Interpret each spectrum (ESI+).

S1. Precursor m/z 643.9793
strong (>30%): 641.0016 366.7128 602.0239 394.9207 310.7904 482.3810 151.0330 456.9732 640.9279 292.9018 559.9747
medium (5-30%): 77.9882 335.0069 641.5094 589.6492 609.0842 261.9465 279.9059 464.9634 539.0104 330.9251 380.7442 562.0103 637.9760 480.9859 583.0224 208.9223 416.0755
Likely inorganic or metal-containing ion. It comes off at 107 s.

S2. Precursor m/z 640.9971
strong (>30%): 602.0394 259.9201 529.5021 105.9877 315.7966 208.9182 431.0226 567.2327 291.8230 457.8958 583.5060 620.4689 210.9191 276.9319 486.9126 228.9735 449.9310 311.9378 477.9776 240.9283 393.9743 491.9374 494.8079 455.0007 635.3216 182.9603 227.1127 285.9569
Likely inorganic or metal-containing ion. It comes off at 85 s.

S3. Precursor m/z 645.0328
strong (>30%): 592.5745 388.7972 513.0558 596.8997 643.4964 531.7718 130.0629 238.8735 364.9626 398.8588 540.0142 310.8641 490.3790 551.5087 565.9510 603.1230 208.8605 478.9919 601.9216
Likely inorganic or metal-containing ion. It comes off at 88 s.

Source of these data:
Organism or sample type: Homo sapiens
MS platform: maXis
Study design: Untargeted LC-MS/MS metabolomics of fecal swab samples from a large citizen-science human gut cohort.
Material: feces
Extract: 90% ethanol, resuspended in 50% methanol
Clinical group: unhealthy (not otherwise specified)
Dataset: AmericanGut3K dataset
MassIVE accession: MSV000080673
